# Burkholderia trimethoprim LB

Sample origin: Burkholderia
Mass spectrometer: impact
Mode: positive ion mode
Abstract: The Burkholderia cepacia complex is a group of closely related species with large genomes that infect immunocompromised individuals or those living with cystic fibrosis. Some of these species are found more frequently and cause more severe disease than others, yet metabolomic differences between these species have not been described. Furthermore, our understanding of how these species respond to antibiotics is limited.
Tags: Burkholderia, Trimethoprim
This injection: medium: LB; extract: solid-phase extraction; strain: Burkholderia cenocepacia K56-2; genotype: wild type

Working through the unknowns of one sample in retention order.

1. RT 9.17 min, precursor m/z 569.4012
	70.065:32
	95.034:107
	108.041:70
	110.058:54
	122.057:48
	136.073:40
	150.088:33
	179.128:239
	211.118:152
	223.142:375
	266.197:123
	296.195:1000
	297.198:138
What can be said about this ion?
Tentative composition C26H54N6NaO6+. (p = 0.76).
Peaks: 108.041 C4H7NNaO+; 110.058 C4H9NNaO+; 122.057 C5H9NNaO+; 136.073 C6H11NNaO+; 211.118 C8H19O6+; 223.142 C10H20N2NaO2+; 296.195 C13H27N3NaO3+

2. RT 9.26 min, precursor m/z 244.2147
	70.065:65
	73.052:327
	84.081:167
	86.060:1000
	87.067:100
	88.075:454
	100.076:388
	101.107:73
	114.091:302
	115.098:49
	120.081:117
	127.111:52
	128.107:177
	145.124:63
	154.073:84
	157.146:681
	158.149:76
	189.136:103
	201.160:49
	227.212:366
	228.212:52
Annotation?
No confident match or formula.

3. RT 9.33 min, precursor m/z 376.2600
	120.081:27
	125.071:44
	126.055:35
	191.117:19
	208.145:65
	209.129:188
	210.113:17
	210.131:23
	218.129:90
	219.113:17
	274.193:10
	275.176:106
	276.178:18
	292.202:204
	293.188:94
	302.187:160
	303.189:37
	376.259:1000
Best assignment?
Likely CC(C)(C)C(=O)Nc1cc(NC(=O)C(C)(C)C)cc(NC(=O)C(C)(C)C)c1 (C21H33N3O3, [M+H]+). Class: Benzene and substituted derivatives. (p = 0.71).
Structure candidates for C21H33N3O3 [M+H]+, most likely first: CC(C)(C)C(=O)Nc1cc(NC(=O)C(C)(C)C)cc(NC(=O)C(C)(C)C)c1, p=0.71; not listed, p=0.29
Peaks: 125.071 C6H9N2O+; 126.055 C6H8NO2+; 191.117 C11H15N2O+; 208.145 C11H18N3O+; 209.129 C11H17N2O2+; 210.113 C11H16NO3+; 218.129 C12H16N3O+; 219.113 C12H15N2O2+; 275.176 C16H23N2O2+ (piece *c1cc(NC(=O)C(C)(C)C)cc(NC(=O)C(C)(C)C)c1); 292.202 C16H26N3O2+ (piece *Nc1cc(NC(=O)C(C)(C)C)cc(NC(=O)C(C)(C)C)c1); 302.187 C17H24N3O2+; 376.259 precursor

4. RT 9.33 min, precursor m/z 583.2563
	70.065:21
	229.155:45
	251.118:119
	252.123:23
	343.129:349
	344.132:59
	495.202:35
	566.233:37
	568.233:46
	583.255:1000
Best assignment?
Tentative composition C33H35N4O6+. (p = 0.62).
Structure candidates for C33H34N4O6 [M+H]+, most likely first: C=CC1=C(C)C(=O)NC1=Cc1[nH]c(C=c2[nH]c(=CC3=NC(=O)C(C)=C3CCC(=O)O)c(CCC(=O)O)c2C)c(C=C)c1C, p=0.17; C=CC1=C(C)C(=O)NC1=CC1=NC2=Cc3c(C)c(CCC(=O)O)c(C=C4NC(=O)C(C)=C4CCC(=O)O)n3CCC2=C1C, p=0.09; C=CC1=C(C)C(=Cc2[nH]c(C=c3[nH]c(=CC4=NC(=O)C(C)=C4CCC(=O)O)c(CCC(=O)O)c3C)c(C)c2C=C)NC1=O (in silico), p=0.03; not listed, p=0.71
Peaks: 70.065 C4H8N+; 229.155 C11H21N2O3+; 251.118 C16H15N2O+; 343.129 C18H19N2O5+; 495.202 C29H27N4O4+; 568.233 C32H32N4O6+•; 583.255 precursor

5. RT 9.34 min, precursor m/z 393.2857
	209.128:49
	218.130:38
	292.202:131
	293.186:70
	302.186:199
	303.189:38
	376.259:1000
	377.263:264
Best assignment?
[M+NH4]+ of C21H33N3O3; best candidate, uncertain: CC(C)(C)C(=O)Nc1cc(NC(=O)C(C)(C)C)cc(NC(=O)C(C)(C)C)c1. Class: Benzene and substituted derivatives. (p = 0.51).
Structure candidates for C21H33N3O3 [M+NH4]+, most likely first: CC(C)(C)C(=O)Nc1cc(NC(=O)C(C)(C)C)cc(NC(=O)C(C)(C)C)c1, p=0.51; N-[3,5-bis(2-methylbutanoylamino)phenyl]-2-methylbutanamide, CCC(C)C(=O)Nc1cc(NC(=O)C(C)CC)cc(NC(=O)C(C)CC)c1, p=0.05; not listed, p=0.44
Peaks: 209.128 C11H17N2O2+; 292.202 C16H26N3O2+; 293.186 C16H25N2O3+; 302.186 C19H26O3+•; 376.259 C21H34N3O3+

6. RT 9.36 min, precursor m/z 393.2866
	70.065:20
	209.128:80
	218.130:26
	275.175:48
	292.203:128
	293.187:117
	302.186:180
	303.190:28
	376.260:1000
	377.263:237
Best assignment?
[M+NH4]+ of C21H33N3O3; best candidate, uncertain: CC(C)(C)C(=O)Nc1cc(NC(=O)C(C)(C)C)cc(NC(=O)C(C)(C)C)c1. Class: Benzene and substituted derivatives. (p = 0.51).
Structure candidates for C21H33N3O3 [M+NH4]+, most likely first: CC(C)(C)C(=O)Nc1cc(NC(=O)C(C)(C)C)cc(NC(=O)C(C)(C)C)c1, p=0.51; N-[3,5-bis(2-methylbutanoylamino)phenyl]-2-methylbutanamide, CCC(C)C(=O)Nc1cc(NC(=O)C(C)CC)cc(NC(=O)C(C)CC)c1, p=0.05; not listed, p=0.44
Peaks: 209.128 C11H17N2O2+; 275.175 C16H23N2O2+; 293.187 C16H25N2O3+; 302.186 C19H26O3+•; 376.260 C21H34N3O3+

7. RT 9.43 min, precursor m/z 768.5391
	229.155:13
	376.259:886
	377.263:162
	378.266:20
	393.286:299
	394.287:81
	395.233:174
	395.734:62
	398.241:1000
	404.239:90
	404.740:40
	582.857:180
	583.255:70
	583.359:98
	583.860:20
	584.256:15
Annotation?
[2M+NH4]+ of C21H33N3O3; best candidate, uncertain: CC(C)(C)C(=O)Nc1cc(NC(=O)C(C)(C)C)cc(NC(=O)C(C)(C)C)c1. This ion alone may not settle the call. (p = 0.60).
Peaks: 376.259 C21H34N3O3+; 393.286 C21H37N4O3+; 395.233 C24H31N2O3+; 404.239 C19H30N7O3+; 583.359 C31H47N6O5+

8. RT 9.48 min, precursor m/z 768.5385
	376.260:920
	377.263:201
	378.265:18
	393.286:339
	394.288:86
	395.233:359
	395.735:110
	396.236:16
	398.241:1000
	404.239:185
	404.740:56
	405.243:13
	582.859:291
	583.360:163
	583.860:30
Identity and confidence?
[2M+NH4]+ of C21H33N3O3; best candidate, uncertain: CC(C)(C)C(=O)Nc1cc(NC(=O)C(C)(C)C)cc(NC(=O)C(C)(C)C)c1. This ion alone may not settle the call. (p = 0.52).
Peaks: 376.260 C21H34N3O3+; 393.286 C21H37N4O3+; 395.233 C24H31N2O3+; 583.360 C31H47N6O5+

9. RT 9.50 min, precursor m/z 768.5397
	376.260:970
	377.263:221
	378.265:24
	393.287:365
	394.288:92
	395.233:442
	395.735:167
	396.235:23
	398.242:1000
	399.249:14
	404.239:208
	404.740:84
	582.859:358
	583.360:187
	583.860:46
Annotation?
[2M+NH4]+ of C21H33N3O3; best candidate, uncertain: CC(C)(C)C(=O)Nc1cc(NC(=O)C(C)(C)C)cc(NC(=O)C(C)(C)C)c1. This ion alone may not settle the call. (p = 0.52).
Peaks: 376.260 C21H34N3O3+; 393.287 C21H37N4O3+; 395.233 C24H31N2O3+; 404.239 C19H30N7O3+; 583.360 C31H47N6O5+

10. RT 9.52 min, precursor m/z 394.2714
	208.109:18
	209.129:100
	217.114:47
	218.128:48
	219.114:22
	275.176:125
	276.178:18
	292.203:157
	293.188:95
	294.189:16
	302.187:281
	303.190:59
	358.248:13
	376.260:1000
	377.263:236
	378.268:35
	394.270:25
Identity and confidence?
Ion C21H36N3O4+, likely [M+H]+ of C21H35N3O4; structure open. (p = 0.81).
Structure candidates for C21H35N3O4 [M+H]+, most likely first: CC(C)(C)C(=O)NCC1OC(Cc2cc(CN3CCCCC3)on2)CCC1O (in silico), p=0.10; not listed, p=0.90
Peaks: 209.129 C11H17N2O2+; 218.128 C12H16N3O+; 275.176 C16H23N2O2+; 292.203 C16H26N3O2+; 302.187 C19H26O3+•; 376.260 C21H34N3O3+; 394.270 precursor

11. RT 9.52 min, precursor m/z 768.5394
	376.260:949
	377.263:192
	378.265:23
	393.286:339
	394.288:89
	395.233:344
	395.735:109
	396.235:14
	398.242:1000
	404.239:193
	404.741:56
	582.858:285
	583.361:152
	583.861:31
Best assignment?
[2M+NH4]+ of C21H33N3O3; best candidate, uncertain: CC(C)(C)C(=O)Nc1cc(NC(=O)C(C)(C)C)cc(NC(=O)C(C)(C)C)c1. This ion alone may not settle the call. (p = 0.57).
Peaks: 376.260 C21H34N3O3+; 393.286 C21H37N4O3+; 395.233 C24H31N2O3+; 404.239 C19H30N7O3+; 583.361 C31H47N6O5+

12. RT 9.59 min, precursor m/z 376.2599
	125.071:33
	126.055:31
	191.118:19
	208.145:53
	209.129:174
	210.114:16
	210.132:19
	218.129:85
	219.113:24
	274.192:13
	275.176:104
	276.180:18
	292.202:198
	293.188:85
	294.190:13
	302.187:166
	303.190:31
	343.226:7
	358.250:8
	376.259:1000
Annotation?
Likely CC(C)(C)C(=O)Nc1cc(NC(=O)C(C)(C)C)cc(NC(=O)C(C)(C)C)c1 (C21H33N3O3, [M+H]+). Class: Benzene and substituted derivatives. (p = 0.71).
Structure candidates for C21H33N3O3 [M+H]+, most likely first: CC(C)(C)C(=O)Nc1cc(NC(=O)C(C)(C)C)cc(NC(=O)C(C)(C)C)c1, p=0.71; not listed, p=0.29
Peaks: 125.071 C6H9N2O+; 126.055 C6H8NO2+; 191.118 C11H15N2O+; 208.145 C11H18N3O+; 209.129 C11H17N2O2+; 218.129 C12H16N3O+; 219.113 C12H15N2O2+; 274.192 C16H24N3O+; 275.176 C16H23N2O2+ (piece *c1cc(NC(=O)C(C)(C)C)cc(NC(=O)C(C)(C)C)c1); 292.202 C16H26N3O2+ (piece *Nc1cc(NC(=O)C(C)(C)C)cc(NC(=O)C(C)(C)C)c1); 293.188 C19H23N3+•; 302.187 C17H24N3O2+; 376.259 precursor

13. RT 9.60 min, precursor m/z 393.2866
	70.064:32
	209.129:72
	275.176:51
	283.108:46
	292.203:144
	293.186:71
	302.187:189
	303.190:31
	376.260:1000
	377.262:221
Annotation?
[M+NH4]+ of C21H33N3O3; best candidate, uncertain: CC(C)(C)C(=O)Nc1cc(NC(=O)C(C)(C)C)cc(NC(=O)C(C)(C)C)c1. Class: Benzene and substituted derivatives. (p = 0.51).
Structure candidates for C21H33N3O3 [M+NH4]+, most likely first: CC(C)(C)C(=O)Nc1cc(NC(=O)C(C)(C)C)cc(NC(=O)C(C)(C)C)c1, p=0.51; N-[3,5-bis(2-methylbutanoylamino)phenyl]-2-methylbutanamide, CCC(C)C(=O)Nc1cc(NC(=O)C(C)CC)cc(NC(=O)C(C)CC)c1, p=0.05; not listed, p=0.44
Peaks: 209.129 C11H17N2O2+; 275.176 C16H23N2O2+; 292.203 C18H28O3+•; 293.186 C16H25N2O3+; 302.187 C19H26O3+•; 376.260 C21H34N3O3+

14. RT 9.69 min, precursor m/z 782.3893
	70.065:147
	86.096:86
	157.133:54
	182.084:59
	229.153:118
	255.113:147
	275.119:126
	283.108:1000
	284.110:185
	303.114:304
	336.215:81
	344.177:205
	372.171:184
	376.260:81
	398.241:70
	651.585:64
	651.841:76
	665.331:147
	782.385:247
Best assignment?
Fragments with one fitting formula: 86.096 C5H12N+, 70.065 C4H8N+.

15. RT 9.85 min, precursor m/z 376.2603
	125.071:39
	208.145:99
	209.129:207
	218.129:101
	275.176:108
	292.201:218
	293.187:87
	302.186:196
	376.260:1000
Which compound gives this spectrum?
[M+H]+ of C21H33N3O3; best candidate, uncertain: CC(C)(C)C(=O)Nc1cc(NC(=O)C(C)(C)C)cc(NC(=O)C(C)(C)C)c1. Class: Benzene and substituted derivatives. (p = 0.70).
Structure candidates for C21H33N3O3 [M+H]+, most likely first: CC(C)(C)C(=O)Nc1cc(NC(=O)C(C)(C)C)cc(NC(=O)C(C)(C)C)c1, p=0.70; not listed, p=0.30
Peaks: 125.071 C6H9N2O+; 208.145 C11H18N3O+; 209.129 C11H17N2O2+; 218.129 C12H16N3O+; 275.176 C16H23N2O2+; 292.201 C16H26N3O2+; 293.187 C16H25N2O3+; 302.186 C17H24N3O2+; 376.260 precursor

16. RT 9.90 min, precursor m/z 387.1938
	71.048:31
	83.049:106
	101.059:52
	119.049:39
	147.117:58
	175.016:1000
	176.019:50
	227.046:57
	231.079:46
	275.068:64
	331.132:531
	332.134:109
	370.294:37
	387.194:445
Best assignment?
Tentative composition C19H32O6P+. (p = 0.66).
Structure candidates for C19H31O6P [M+H]+, most likely first: CC(C)(C)c1ccc(OP2(=O)OCC(CO)(CO)CO2)c(C(C)(C)C)c1 (in silico), p=0.18; not listed, p=0.82
Peaks: 83.049 C5H7O+; 101.059 C5H9O2+; 147.117 C11H15+; 175.016 C6H8O4P+; 227.046 C10H12O4P+; 275.068 C11H16O6P+; 331.132 C15H24O6P+; 387.194 precursor
